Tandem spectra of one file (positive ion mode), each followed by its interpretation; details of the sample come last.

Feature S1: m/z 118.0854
Abundant [over 40%]: 58.0641 [C3H8N+ (C2H4O2 lost)] / 55.9333
Assignment: Ion formula C5H12NO2+; adduct and structure open. Likely class: Carboxylic acids and derivatives. It comes off at 0.1 min.

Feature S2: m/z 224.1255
Abundant [over 40%]: 51.0231 [C4H3+] / 77.0382 [C6H5+] / 91.0520
Less abundant [10 to 40%]: 65.0406
Low abundance [up to 10%]: 92.0550 / 106.8980 / 78.0397 / 55.9344
Assignment: Ion formula C12H18NO3+; adduct and structure open. A better scan would help confirm this. It comes off at 0.2 min.

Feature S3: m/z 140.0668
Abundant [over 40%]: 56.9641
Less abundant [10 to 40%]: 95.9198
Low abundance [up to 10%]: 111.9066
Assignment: Tentative composition C5H11NNaO2+. Another ion of the same compound would help confirm this. Some main peaks are unassigned, so the spectrum may be mixed. It comes off at 0.3 min.

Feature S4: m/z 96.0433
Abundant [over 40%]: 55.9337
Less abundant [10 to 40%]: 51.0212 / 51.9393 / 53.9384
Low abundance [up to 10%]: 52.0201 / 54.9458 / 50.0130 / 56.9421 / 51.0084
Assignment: Ion formula C5H6NO+; adduct and structure open. A better scan would help confirm this. Some main peaks are unassigned, so the spectrum may be mixed. It comes off at 0.4 min.

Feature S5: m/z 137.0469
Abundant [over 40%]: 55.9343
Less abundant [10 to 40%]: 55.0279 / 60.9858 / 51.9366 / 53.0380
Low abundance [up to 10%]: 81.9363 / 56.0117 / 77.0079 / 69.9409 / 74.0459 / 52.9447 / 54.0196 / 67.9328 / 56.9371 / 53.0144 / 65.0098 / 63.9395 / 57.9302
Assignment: No formula scored well. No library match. It comes off at 0.5 min.

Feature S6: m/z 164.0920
Abundant [over 40%]: 65.0129 [C3HN2+ (C4H9N3 lost)] / 66.0205 / 67.0271
Less abundant [10 to 40%]: 65.0369 / 54.0197 / 133.0337 / 53.0125 [C2HN2+] / 94.0400 [C4H4N3+ (C3H6N2 lost)] / 51.0203 / 121.0480 / 81.0435 [C4H5N2+ (C3H5N3 lost)] / 79.0296 [C4H3N2+ (C3H7N3 lost)] / 106.0381 [C5H4N3+ (C2H6N2 lost)] / 53.0246 / 107.0697 / 56.0303 / 93.0289
Low abundance [up to 10%]: 52.0179 [C3H2N+]
Assignment: [M+H]+ of C7H9N5, probably 6-dimethylaminopurine, CN(C)c1ncnc2nc[nH]c12. It comes off at 0.6 min.
Ranked candidates for C7H9N5 [M+H]+: 6-dimethylaminopurine, CN(C)c1ncnc2nc[nH]c12, p=83%; not listed, p=17%

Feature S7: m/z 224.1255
Abundant [over 40%]: 77.0379 [C6H5+] / 51.0212 [C4H3+] / 91.0539 [C7H7+]
Less abundant [10 to 40%]: 78.0430 / 53.0381 [C4H5+] / 56.9632 / 66.0427 / 52.0310 / 75.0259
Low abundance [up to 10%]: 60.0788 / 65.0416 / 179.0529 / 72.9392
Assignment: Tentative composition C12H18NO3+. A better scan would help confirm this. It comes off at 0.7 min.

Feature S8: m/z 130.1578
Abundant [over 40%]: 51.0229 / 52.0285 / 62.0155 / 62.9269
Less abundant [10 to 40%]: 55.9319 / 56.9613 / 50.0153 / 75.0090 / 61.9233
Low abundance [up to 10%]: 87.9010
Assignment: Tentative composition C8H20N+. A better scan would help confirm this. Some main peaks are unassigned, so the spectrum may be mixed. It comes off at 0.9 min.

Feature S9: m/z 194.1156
Abundant [over 40%]: 51.0218 [C4H3+] / 77.0377 [C6H5+] / 52.0281
Less abundant [10 to 40%]: 54.0357 / 115.0345 / 72.9381 / 64.0312 / 115.0491 / 94.0361 / 93.0596 / 131.0730 / 55.9348 / 117.0300 / 60.9838 / 58.0642 [C3H8N+] / 163.0473 / 87.0220 / 88.0301
Assignment: Likely formula C11H15NO2 ([M+H]+, ion C11H16NO2+). It comes off at 0.9 min.

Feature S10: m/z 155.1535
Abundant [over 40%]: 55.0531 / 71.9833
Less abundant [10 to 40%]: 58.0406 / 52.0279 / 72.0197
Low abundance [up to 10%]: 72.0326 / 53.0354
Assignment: Likely formula C9H18N2 ([M+H]+, ion C9H19N2+). Some main peaks are unassigned, so the spectrum may be mixed. It comes off at 1.0 min.

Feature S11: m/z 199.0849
Abundant [over 40%]: 77.0372 [C6H5+] / 101.0387 [C8H5+ (C4H6N2O lost)] / 51.0232 [C4H3+]
Less abundant [10 to 40%]: 126.0439 / 127.0538 [C10H7+ (C2H4N2O lost)] / 102.0372 / 75.0210 / 151.0377 / 99.0193 / 128.0468 / 113.0338 / 98.0192 / 55.9325
Low abundance [up to 10%]: 131.0658 / 103.0519 / 89.0423 / 98.9354 / 76.0161
Assignment: Tentative composition C12H11N2O+. Another ion of the same compound would help confirm this. It comes off at 1.0 min.

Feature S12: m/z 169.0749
Abundant [over 40%]: 63.0219 [C5H3+] / 89.0383 [C7H5+ (C4H4N2 lost)]
Less abundant [10 to 40%]: 65.0374 [C5H5+] / 51.0214 [C4H3+] / 113.0411 / 115.0539 [C9H7+ (C2H2N2 lost)] / 75.0215 / 114.0444 / 140.0461 / 88.0219 / 66.0317 / 64.0264
Low abundance [up to 10%]: 87.0212 / 88.0301 / 71.0597 / 62.0139 / 128.0474 [C9H6N+ (C2H3N lost)] / 50.0132
Assignment: Tentatively Norharman, c1ccc2c(c1)[nH]c1cnccc12 (C11H8N2, [M+H]+). It comes off at 1.0 min.
Ranked candidates for C11H8N2 [M+H]+: Norharman, c1ccc2c(c1)[nH]c1cnccc12, p=53%; C1=Cc2c[nH]c3cccc(c23)C=N1, p=4%; not listed, p=43%

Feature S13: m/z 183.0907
Abundant [over 40%]: 63.0217 [C5H3+] / 89.0374 [C7H5+ (C5H6N2 lost)] / 65.0378 [C5H5+] / 113.0374 [C9H5+ (C3H6N2 lost)]
Less abundant [10 to 40%]: 114.0462 / 127.0528 [C10H7+ (C2H4N2 lost)] / 77.0384 [C6H5+] / 128.0592 / 102.0491 / 116.0564 / 140.0461 / 75.0212 / 114.0311 / 51.0232 [C4H3+] / 62.0167 / 90.0344 [C6H4N+ (C6H7N lost)] / 88.0267 / 90.0436
Assignment: Tentatively Harman, Cc1nccc2c1[nH]c1ccccc12 (C12H10N2, [M+H]+). It comes off at 1.1 min.
Ranked candidates for C12H10N2 [M+H]+: Harman, Cc1nccc2c1[nH]c1ccccc12, p=52%; Marinoquinoline A, Cc1nc2ccccc2c2cc[nH]c12, p=3%; not listed, p=45%

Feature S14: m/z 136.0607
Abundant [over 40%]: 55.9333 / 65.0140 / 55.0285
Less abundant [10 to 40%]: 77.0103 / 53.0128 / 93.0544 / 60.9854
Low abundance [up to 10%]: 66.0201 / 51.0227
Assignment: Ion formula C5H6N5+; adduct and structure open. Some main peaks are unassigned, so the spectrum may be mixed. It comes off at 1.1 min.

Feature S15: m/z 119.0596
Abundant [over 40%]: 50.0149 / 51.0239 [C4H3+ (C3H4N2 lost)]
Less abundant [10 to 40%]: 74.0132 / 52.0255 / 61.0078 / 62.9301 / 75.0210 / 67.9255
Low abundance [up to 10%]: 50.9486
Assignment: Likely formula C7H6N2 ([M+H]+, ion C7H7N2+). It comes off at 1.2 min.

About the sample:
Source: Antarctic bacteria
Acquired on: Agilent QTOF
Sample metadata: treatment: lipopolysaccharide (LPS); medium: ISP4
Project: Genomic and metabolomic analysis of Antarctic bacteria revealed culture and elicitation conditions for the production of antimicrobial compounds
